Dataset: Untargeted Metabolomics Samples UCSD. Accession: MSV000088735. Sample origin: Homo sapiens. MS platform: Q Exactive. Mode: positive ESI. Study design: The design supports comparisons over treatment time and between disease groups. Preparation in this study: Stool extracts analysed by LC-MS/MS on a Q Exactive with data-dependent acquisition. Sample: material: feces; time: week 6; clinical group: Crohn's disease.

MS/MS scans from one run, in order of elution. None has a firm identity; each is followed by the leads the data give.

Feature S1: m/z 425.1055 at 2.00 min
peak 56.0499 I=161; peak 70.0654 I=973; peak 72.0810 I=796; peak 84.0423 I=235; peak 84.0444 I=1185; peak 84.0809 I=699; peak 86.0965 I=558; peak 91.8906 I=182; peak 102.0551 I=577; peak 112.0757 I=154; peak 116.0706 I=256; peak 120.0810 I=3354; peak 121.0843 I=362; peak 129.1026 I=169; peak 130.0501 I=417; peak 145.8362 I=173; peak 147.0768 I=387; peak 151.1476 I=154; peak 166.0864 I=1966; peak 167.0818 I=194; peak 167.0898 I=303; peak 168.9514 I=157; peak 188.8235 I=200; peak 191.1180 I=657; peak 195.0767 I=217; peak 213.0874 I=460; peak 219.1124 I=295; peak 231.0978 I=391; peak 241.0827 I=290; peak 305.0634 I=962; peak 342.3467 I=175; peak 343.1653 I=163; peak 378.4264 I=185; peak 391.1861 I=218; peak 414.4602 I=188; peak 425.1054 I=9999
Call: Low-mass fragments fit 167.0818 C8H11N2O2+, 147.0768 C5H11N2O3+, 130.0501 C5H8NO3+, 129.1026 C6H13N2O+, 120.0810 C8H10N+, 116.0706 C5H10NO2+, 102.0551 C4H8NO2+, 86.0965 C5H12N+, 84.0809 C5H10N+, 84.0444 C4H6NO+, 72.0810 C4H10N+, 70.0654 C4H8N+. Commonly read as 120.0810 (phenylalanine immonium), 86.0965 (leucine or isoleucine immonium), 84.0809 (lysine or pipecolate immonium), though other structures fit. No confident formula. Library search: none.

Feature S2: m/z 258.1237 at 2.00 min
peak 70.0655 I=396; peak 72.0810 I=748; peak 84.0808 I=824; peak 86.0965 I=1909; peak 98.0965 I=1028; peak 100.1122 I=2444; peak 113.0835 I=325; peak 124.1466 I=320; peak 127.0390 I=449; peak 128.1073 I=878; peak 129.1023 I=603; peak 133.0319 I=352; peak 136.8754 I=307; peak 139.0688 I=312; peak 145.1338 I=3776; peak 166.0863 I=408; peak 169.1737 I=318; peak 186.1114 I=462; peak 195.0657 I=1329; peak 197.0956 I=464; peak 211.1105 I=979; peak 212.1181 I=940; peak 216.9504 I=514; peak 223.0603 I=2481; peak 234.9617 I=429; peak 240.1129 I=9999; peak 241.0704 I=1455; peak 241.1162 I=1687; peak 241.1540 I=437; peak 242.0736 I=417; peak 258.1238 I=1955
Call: Ion C14H16N3O2+, likely [M+H]+ of C14H15N3O2; structure open.

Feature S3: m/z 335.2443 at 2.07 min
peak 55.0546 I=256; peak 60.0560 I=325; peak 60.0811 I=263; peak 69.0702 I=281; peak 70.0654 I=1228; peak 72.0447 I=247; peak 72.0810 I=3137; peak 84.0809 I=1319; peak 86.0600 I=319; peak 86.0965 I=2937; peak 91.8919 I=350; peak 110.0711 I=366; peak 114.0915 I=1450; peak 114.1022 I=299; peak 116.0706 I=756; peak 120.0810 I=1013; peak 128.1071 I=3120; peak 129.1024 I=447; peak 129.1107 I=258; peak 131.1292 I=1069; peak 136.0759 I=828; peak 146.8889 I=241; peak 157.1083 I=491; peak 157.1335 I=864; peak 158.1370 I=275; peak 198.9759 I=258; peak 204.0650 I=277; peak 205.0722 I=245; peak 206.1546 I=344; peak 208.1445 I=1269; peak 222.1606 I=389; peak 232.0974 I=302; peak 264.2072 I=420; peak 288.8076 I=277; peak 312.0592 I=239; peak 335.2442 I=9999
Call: Low-mass fragments fit 157.1335 C8H17N2O+, 157.1083 C6H13N4O+, 136.0759 C8H10NO+, 131.1292 C5H15N4+, 129.1024 C6H13N2O+, 128.1071 C7H14NO+, 120.0810 C8H10N+, 116.0706 C5H10NO2+, 114.1022 C5H12N3+, 114.0915 C6H12NO+, 110.0711 C5H8N3+, 86.0965 C5H12N+, 86.0600 C4H8NO+, 84.0809 C5H10N+, 72.0810 C4H10N+, 72.0447 C3H6NO+, 70.0654 C4H8N+, 69.0702 C5H9+, 60.0811 C3H10N+, 55.0546 C4H7+. Commonly read as 136.0759 (tyrosine immonium), 120.0810 (phenylalanine immonium), 86.0965 (leucine or isoleucine immonium), though other structures fit. Tentative formulas, best first: C18H31N4O2+ (score 0.49, explains 97%). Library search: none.

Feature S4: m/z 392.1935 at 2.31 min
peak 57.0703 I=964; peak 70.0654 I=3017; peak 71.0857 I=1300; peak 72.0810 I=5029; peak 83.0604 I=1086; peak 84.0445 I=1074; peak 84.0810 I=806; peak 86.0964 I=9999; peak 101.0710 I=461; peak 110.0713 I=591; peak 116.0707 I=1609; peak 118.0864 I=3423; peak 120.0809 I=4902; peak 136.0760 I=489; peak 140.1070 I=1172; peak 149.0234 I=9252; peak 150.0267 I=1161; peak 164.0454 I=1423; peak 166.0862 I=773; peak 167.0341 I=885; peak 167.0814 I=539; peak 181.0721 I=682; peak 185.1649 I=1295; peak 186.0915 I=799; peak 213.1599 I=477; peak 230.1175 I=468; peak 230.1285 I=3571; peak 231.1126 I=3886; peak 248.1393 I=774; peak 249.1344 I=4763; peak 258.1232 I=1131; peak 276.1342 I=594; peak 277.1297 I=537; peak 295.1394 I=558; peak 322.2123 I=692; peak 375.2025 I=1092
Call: Low-mass fragments fit 140.1070 C8H14NO+, 120.0809 C8H10N+, 118.0864 C5H12NO2+, 116.0707 C5H10NO2+, 110.0713 C5H8N3+, 86.0964 C5H12N+, 84.0810 C5H10N+, 84.0445 C4H6NO+, 83.0604 C4H7N2+, 72.0810 C4H10N+, 71.0857 C5H11+, 70.0654 C4H8N+, 57.0703 C4H9+. Commonly read as 120.0809 (phenylalanine immonium), 86.0964 (leucine or isoleucine immonium), 70.0654 (proline immonium), though other structures fit. Tentative formulas, best first: C18H26N5O5+ (score 0.13, explains 97%). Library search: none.

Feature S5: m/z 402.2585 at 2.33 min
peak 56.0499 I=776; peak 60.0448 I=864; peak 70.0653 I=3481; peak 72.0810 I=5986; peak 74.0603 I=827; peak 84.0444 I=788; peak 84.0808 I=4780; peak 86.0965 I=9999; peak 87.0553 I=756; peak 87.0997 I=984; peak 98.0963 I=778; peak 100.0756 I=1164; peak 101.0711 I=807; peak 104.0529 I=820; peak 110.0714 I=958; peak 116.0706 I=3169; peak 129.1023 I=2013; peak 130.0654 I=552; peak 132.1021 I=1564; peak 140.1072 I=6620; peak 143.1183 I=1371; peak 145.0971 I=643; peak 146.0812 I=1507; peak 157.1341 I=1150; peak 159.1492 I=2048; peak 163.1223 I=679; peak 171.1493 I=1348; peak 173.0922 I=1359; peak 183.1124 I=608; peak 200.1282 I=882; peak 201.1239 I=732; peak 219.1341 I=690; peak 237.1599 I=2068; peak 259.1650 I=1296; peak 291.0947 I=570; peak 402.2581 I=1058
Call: Low-mass fragments fit 173.0922 C7H13N2O3+, 171.1493 C9H19N2O+, 159.1492 C8H19N2O+, 157.1341 C8H17N2O+, 146.0812 C6H12NO3+, 145.0971 C6H13N2O2+, 143.1183 C7H15N2O+, 140.1072 C8H14NO+, 132.1021 C6H14NO2+, 130.0654 C9H8N+, 129.1023 C6H13N2O+, 116.0706 C5H10NO2+, 110.0714 C5H8N3+, 101.0711 C4H9N2O+, 100.0756 C5H10NO+, 98.0963 C6H12N+, 87.0553 C3H7N2O+, 86.0965 C5H12N+, 84.0808 C5H10N+, 84.0444 C4H6NO+, 74.0603 C3H8NO+, 72.0810 C4H10N+, 70.0653 C4H8N+, 60.0448 C2H6NO+, 56.0499 C3H6N+. Commonly read as 86.0965 (leucine or isoleucine immonium), 84.0808 (lysine or pipecolate immonium), 70.0653 (proline immonium), though other structures fit. No confident formula. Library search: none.

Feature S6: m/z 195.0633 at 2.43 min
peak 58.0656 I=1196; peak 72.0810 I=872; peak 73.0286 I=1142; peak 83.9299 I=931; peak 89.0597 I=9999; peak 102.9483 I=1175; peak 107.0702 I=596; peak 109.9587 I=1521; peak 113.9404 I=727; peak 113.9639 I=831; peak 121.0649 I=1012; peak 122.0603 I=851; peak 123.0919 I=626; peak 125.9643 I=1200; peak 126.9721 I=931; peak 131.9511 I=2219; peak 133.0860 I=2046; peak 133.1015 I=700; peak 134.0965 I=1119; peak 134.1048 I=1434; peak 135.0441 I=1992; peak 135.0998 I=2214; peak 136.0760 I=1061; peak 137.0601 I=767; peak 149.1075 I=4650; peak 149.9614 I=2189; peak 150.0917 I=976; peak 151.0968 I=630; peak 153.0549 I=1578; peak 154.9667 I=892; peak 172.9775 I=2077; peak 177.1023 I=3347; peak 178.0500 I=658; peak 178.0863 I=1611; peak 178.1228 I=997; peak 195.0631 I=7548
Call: Tentative composition C8H12NaO4+. The call may need more than this one scan.

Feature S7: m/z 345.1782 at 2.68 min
peak 55.0547 I=220 (C4H7+); peak 58.0655 I=175; peak 60.0812 I=3401 (C3H10N+); peak 70.0654 I=668 (C4H8N+); peak 72.0810 I=2169 (C4H10N+); peak 74.0603 I=240 (C3H8NO+); peak 83.0492 I=185; peak 84.0807 I=189; peak 86.0964 I=5161 (C5H12N+); peak 87.0997 I=417; peak 101.0711 I=249 (C4H9N2O+); peak 116.0707 I=335 (C5H10NO2+); peak 120.0810 I=256 (C8H10N+); peak 122.0270 I=176; peak 130.0654 I=402 (C9H8N+); peak 132.0810 I=208 (C9H10N+); peak 132.1022 I=680 (C6H14NO2+); peak 133.1015 I=199; peak 142.1229 I=226 (C8H16NO+); peak 143.1177 I=222 (C7H15N2O+); peak 146.0601 I=190; peak 159.0918 I=826 (C10H11N2+ (C4H14N2O6 lost)); peak 167.0702 I=473 (C9H11O3+ (C5H14N4O3 lost)); peak 185.0710 I=728 (C11H9N2O+ (C3H16N2O5 lost)); peak 185.1651 I=2817 (C10H21N2O+ (C4H4N2O5 lost)); peak 186.1684 I=563; peak 187.1443 I=1595 (C9H19N2O2+ (C5H6N2O4 lost)); peak 188.0708 I=737 (C11H10NO2+ (C3H15N3O4 lost)); peak 205.0974 I=201; peak 209.0808 I=380 (C11H13O4+ (C3H12N4O2 lost)); peak 213.1597 I=1282 (C11H21N2O2+ (C3H4N2O4 lost)); peak 215.1390 I=474 (C10H19N2O3+ (C4H6N2O3 lost)); peak 227.0913 I=302 (C11H15O5+ (C3H10N4O lost)); peak 231.0765 I=383 (C12H11N2O3+ (C2H14N2O3 lost)); peak 231.1702 I=348 (C11H23N2O3+ (C3H2N2O3 lost)); peak 345.1782 I=9999 (precursor)
Call: Tentative composition C14H25N4O6+. Possibly formed in the source. Confidence 0.51.

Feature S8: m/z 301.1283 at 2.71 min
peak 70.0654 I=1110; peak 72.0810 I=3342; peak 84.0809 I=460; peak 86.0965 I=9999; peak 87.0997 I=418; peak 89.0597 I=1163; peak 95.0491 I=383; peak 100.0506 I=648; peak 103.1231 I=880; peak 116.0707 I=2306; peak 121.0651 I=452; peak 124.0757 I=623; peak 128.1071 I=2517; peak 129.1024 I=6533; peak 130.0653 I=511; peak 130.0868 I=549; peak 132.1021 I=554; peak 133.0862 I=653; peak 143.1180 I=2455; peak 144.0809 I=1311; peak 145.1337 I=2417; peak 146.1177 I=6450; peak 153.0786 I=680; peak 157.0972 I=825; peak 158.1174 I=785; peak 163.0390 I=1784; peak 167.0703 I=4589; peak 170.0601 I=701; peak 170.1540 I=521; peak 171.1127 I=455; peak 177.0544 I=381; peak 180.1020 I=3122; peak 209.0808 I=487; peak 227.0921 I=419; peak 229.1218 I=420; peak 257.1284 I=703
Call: Low-mass fragments fit 157.0972 C7H13N2O2+, 146.1177 C7H16NO2+, 145.1337 C7H17N2O+, 144.0809 C10H10N+, 143.1180 C7H15N2O+, 133.0862 C6H13O3+, 132.1021 C6H14NO2+, 130.0868 C6H12NO2+, 130.0653 C9H8N+, 129.1024 C6H13N2O+, 128.1071 C7H14NO+, 124.0757 C7H10NO+, 116.0707 C5H10NO2+, 103.1231 C5H15N2+, 100.0506 C3H6N3O+, 89.0597 C4H9O2+, 86.0965 C5H12N+, 72.0810 C4H10N+, 70.0654 C4H8N+. Commonly read as 86.0965 (leucine or isoleucine immonium), though other structures fit. No confident formula. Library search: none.

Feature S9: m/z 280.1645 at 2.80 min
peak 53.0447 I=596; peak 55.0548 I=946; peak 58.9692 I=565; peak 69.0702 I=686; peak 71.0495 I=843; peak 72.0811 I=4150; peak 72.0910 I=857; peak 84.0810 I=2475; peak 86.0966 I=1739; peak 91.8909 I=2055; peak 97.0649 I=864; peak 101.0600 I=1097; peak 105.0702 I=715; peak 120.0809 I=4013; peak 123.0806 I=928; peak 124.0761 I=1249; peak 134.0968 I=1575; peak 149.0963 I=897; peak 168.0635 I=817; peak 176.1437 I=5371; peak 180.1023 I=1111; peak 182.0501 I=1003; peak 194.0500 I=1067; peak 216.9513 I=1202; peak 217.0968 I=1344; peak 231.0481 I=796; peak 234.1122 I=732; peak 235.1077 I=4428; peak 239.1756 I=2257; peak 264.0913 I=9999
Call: Losses from the precursor: C2H7N to 235.1077. Low-mass fragments fit 149.0963 C10H13O+, 134.0968 C9H12N+, 124.0761 C7H10NO+, 123.0806 C8H11O+, 120.0809 C8H10N+, 105.0702 C8H9+, 101.0600 C5H9O2+, 97.0649 C6H9O+, 86.0966 C5H12N+, 84.0810 C5H10N+, 72.0811 C4H10N+, 71.0495 C4H7O+, 69.0702 C5H9+, 55.0548 C4H7+. Commonly read as 120.0809 (phenylalanine immonium), 86.0966 (leucine or isoleucine immonium), 84.0810 (lysine or pipecolate immonium), though other structures fit. No confident formula. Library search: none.

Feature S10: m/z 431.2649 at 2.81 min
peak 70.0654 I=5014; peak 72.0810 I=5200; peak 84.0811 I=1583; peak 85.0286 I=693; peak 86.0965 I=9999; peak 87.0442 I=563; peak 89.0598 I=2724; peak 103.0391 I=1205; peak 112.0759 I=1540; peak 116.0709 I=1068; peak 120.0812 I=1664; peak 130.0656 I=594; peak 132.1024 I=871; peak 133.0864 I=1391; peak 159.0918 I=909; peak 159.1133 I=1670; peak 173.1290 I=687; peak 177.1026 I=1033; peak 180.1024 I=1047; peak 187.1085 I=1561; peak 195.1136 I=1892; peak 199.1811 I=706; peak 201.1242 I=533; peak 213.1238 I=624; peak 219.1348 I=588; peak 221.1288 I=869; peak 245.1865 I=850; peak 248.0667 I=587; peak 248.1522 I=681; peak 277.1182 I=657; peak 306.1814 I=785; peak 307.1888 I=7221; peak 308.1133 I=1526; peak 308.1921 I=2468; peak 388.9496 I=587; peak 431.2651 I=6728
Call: Low-mass fragments fit 173.1290 C8H17N2O2+, 159.1133 C7H15N2O2+, 159.0918 C10H11N2+, 133.0864 C6H13O3+, 132.1024 C6H14NO2+, 130.0656 C9H8N+, 120.0812 C8H10N+, 116.0709 C5H10NO2+, 112.0759 C6H10NO+, 103.0391 C4H7O3+, 89.0598 C4H9O2+, 87.0442 C4H7O2+, 86.0965 C5H12N+, 85.0286 C4H5O2+, 84.0811 C5H10N+, 72.0810 C4H10N+, 70.0654 C4H8N+. Commonly read as 120.0812 (phenylalanine immonium), 89.0598 (polyethylene glycol unit), 86.0965 (leucine or isoleucine immonium), though other structures fit. No confident formula. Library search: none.

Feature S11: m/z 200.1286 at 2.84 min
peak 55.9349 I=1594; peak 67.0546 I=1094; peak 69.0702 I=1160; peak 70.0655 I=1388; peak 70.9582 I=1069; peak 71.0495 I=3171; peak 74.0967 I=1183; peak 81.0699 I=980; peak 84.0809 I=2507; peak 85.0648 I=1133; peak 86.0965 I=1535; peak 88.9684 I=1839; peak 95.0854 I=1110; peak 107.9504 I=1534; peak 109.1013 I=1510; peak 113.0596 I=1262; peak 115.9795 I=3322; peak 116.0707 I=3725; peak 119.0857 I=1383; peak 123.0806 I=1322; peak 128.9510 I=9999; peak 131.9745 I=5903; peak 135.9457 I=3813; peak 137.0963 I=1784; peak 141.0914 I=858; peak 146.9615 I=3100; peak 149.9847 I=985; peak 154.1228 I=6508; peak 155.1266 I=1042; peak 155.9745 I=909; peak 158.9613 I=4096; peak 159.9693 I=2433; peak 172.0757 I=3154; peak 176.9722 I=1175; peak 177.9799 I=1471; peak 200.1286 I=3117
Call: Ion formula C10H18NO3+; adduct and structure open. This scan alone may not settle the call. Some main peaks are unassigned, so the spectrum may be mixed.

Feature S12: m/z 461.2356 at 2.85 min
peak 63.0358 I=503; peak 70.0654 I=4892 (C4H8N+); peak 72.0810 I=2073 (C4H10N+); peak 84.0444 I=691 (C4H6NO+); peak 84.0809 I=1510 (C5H10N+); peak 86.0965 I=4731 (C5H12N+); peak 89.0598 I=679; peak 91.8914 I=702; peak 104.0528 I=850; peak 116.0705 I=1250 (C5H10NO2+); peak 120.0809 I=1262 (C8H10N+); peak 130.0653 I=781 (C9H8N+); peak 132.1019 I=691 (C6H14NO2+); peak 136.0761 I=588 (C8H10NO+); peak 138.0529 I=2239 (C5H9NNaO2+); peak 154.0478 I=585 (C5H9NNaO3+); peak 159.0918 I=899 (C10H11N2+); peak 173.1284 I=1228 (C8H17N2O2+); peak 180.1024 I=983 (C10H14NO2+); peak 187.1433 I=585 (C9H19N2O2+); peak 189.0525 I=663 (C9H10NaO3+); peak 198.2241 I=522; peak 201.1234 I=890 (C9H17N2O3+); peak 221.1261 I=2058 (C10H18N2NaO2+); peak 235.1056 I=1572 (C10H16N2NaO3+); peak 248.0655 I=7065; peak 249.0695 I=1202; peak 263.1393 I=2539 (C14H19N2O3+ (C7H15N2NaO3 lost)); peak 267.1314 I=1916 (C11H20N2NaO4+ (C10H14N2O2 lost)); peak 295.1432 I=632; peak 313.0701 I=635; peak 315.9945 I=556; peak 364.1843 I=5375 (C16H27N3NaO5+ (C5H7NO lost)); peak 365.1885 I=1123; peak 398.8938 I=528; peak 461.2368 I=9999 (precursor)
Call: Tentative composition C21H34N4NaO6+. This ion alone may not settle the call. Confidence 0.59.

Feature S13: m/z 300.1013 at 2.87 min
peak 61.0111 I=854 (C2H5S+); peak 70.0655 I=1795 (C4H8N+); peak 72.0812 I=749 (C4H10N+); peak 81.0700 I=934 (C6H9+); peak 82.8829 I=503; peak 86.0964 I=3125 (C5H12N+); peak 89.0598 I=2241 (C4H9O2+); peak 93.0698 I=551 (C7H9+); peak 94.0651 I=529 (C6H8N+); peak 98.0604 I=538 (C5H8NO+); peak 114.0918 I=596 (C6H12NO+ (C6H6N2O3S lost)); peak 116.0709 I=1918 (C5H10NO2+ (C7H8N2O2S lost)); peak 119.0858 I=938 (C9H11+ (C3H7N3O4S lost)); peak 122.0603 I=1750 (C7H8NO+ (C5H10N2O3S lost)); peak 130.0659 I=577 (C9H8N+ (C3H10N2O4S lost)); peak 133.0864 I=2210 (C6H13O3+ (C6H5N3OS lost)); peak 135.0809 I=856 (C9H11O+ (C3H7N3O3S lost)); peak 135.1170 I=725 (C10H15+ (C2H3N3O4S lost)); peak 140.0710 I=2412 (C7H10NO2+ (C5H8N2O2S lost)); peak 145.1013 I=768 (C11H13+ (CH5N3O4S lost)); peak 147.1173 I=480 (C11H15+ (CH3N3O4S lost)); peak 151.0506 I=713 (C7H7N2O2+ (C5H11NO2S lost)); peak 167.0710 I=502 (C9H11O3+ (C3H7N3OS lost)); peak 176.0499 I=561; peak 177.1125 I=696; peak 180.1021 I=9999 (C10H14NO2+ (C2H4N2O2S lost)); peak 182.1179 I=861 (C10H16NO2+ (C2H2N2O2S lost)); peak 183.1131 I=634 (C9H15N2O2+ (C3H3NO2S lost)); peak 189.0661 I=4934 (C10H9N2O2+ (C2H9NO2S lost)); peak 201.1277 I=604; peak 212.0704 I=777 (C5H14N3O4S+ (C7H4 lost)); peak 235.0715 I=1019 (C11H11N2O4+ (CH7NS lost)); peak 237.0696 I=2280 (C11H13N2O2S+ (CH5NO2 lost)); peak 237.1485 I=707; peak 248.7223 I=580; peak 283.1756 I=1369
Call: Tentative composition C12H18N3O4S+. Confidence 0.79.

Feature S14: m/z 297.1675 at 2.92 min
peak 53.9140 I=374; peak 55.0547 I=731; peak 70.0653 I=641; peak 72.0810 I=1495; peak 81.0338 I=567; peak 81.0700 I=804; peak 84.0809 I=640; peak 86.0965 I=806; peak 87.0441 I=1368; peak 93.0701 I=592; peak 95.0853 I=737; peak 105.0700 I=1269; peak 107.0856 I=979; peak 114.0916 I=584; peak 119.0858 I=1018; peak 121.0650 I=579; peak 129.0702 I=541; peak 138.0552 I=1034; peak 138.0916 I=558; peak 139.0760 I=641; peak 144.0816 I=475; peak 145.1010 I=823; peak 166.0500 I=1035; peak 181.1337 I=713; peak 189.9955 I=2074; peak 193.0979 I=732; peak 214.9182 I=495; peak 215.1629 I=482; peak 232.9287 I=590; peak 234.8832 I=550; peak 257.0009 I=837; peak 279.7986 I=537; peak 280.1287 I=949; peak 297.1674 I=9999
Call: Low-mass fragments fit 145.1010 C11H13+, 144.0816 C10H10N+, 138.0916 C8H12NO+, 129.0702 C10H9+, 119.0858 C9H11+, 114.0916 C6H12NO+, 107.0856 C8H11+, 105.0700 C8H9+, 95.0853 C7H11+, 93.0701 C7H9+, 87.0441 C4H7O2+, 86.0965 C5H12N+, 84.0809 C5H10N+, 81.0700 C6H9+, 81.0338 C5H5O+, 72.0810 C4H10N+, 70.0653 C4H8N+, 55.0547 C4H7+. Commonly read as 86.0965 (leucine or isoleucine immonium), 84.0809 (lysine or pipecolate immonium), 70.0653 (proline immonium), though other structures fit. No confident formula. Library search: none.

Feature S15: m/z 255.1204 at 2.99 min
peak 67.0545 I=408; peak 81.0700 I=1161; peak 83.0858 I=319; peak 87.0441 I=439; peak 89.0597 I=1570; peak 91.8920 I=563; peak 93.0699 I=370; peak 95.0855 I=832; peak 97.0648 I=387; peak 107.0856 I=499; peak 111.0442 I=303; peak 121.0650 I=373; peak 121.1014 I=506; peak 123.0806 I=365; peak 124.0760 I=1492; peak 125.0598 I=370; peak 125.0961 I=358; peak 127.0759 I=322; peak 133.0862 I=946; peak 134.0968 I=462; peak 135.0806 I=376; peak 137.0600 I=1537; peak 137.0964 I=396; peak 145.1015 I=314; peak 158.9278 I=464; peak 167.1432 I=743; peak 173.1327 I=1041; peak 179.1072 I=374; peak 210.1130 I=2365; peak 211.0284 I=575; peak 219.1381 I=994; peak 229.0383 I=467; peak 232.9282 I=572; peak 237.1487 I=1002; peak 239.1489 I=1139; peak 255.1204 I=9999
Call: Low-mass fragments fit 145.1015 C11H13+, 134.0968 C9H12N+, 133.0862 C6H13O3+, 127.0759 C7H11O2+, 125.0961 C8H13O+, 124.0760 C7H10NO+, 97.0648 C6H9O+, 95.0855 C7H11+, 93.0699 C7H9+, 89.0597 C4H9O2+, 87.0441 C4H7O2+, 83.0858 C6H11+, 81.0700 C6H9+, 67.0545 C5H7+. Commonly read as 133.0862 (polyethylene glycol unit), 89.0597 (polyethylene glycol unit), though other structures fit. No confident formula. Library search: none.

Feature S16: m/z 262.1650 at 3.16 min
peak 58.0655 I=866; peak 60.9543 I=677; peak 67.0545 I=1252 (C5H7+ (C7H17NO5 lost)); peak 71.0493 I=694 (C4H7O+ (C8H17NO4 lost)); peak 72.0810 I=676; peak 81.0700 I=2876 (C6H9+ (C6H15NO5 lost)); peak 90.9767 I=1631; peak 93.0699 I=1062 (C7H9+ (C5H15NO5 lost)); peak 99.0806 I=721 (C6H11O+ (C6H13NO4 lost)); peak 107.0856 I=1996 (C8H11+ (C4H13NO5 lost)); peak 109.0651 I=742 (C7H9O+ (C5H15NO4 lost)); peak 119.0857 I=1009 (C9H11+ (C3H13NO5 lost)); peak 120.0811 I=806; peak 121.1013 I=4746 (C9H13+ (C3H11NO5 lost)); peak 125.0599 I=690 (C7H9O2+ (C5H15NO3 lost)); peak 129.0548 I=1123 (C6H9O3+ (C6H15NO2 lost)); peak 135.1171 I=1218 (C10H15+ (C2H9NO5 lost)); peak 139.0756 I=727 (C8H11O2+ (C4H13NO3 lost)); peak 139.1121 I=1165 (C9H15O+ (C3H9NO4 lost)); peak 141.1274 I=728 (C9H17O+ (C3H7NO4 lost)); peak 145.1015 I=1093 (C11H13+ (CH11NO5 lost)); peak 149.0962 I=1363 (C10H13O+ (C2H11NO4 lost)); peak 163.1117 I=3159 (C11H15O+ (CH9NO4 lost)); peak 167.1066 I=2237 (C10H15O2+ (C2H9NO3 lost)); peak 169.0860 I=1894 (C9H13O3+ (C3H11NO2 lost)); peak 181.1225 I=2539 (C11H17O2+ (CH7NO3 lost)); peak 185.1176 I=1695 (C10H17O3+ (C2H7NO2 lost)); peak 191.1069 I=2602 (C12H15O2+ (H9NO3 lost)); peak 200.2004 I=759; peak 209.1176 I=3418 (C12H17O3+ (2 H2O + NH3 lost)); peak 216.1417 I=951; peak 227.1278 I=8398 (C12H19O4+ (H2O + NH3 lost)); peak 228.1309 I=1075; peak 245.1383 I=9999 (C12H21O5+ (NH3 lost)); peak 246.1419 I=868; peak 247.1125 I=712
Call: Ion formula C12H24NO5+; adduct and structure open. This scan alone may not settle the call. Confidence 0.95.
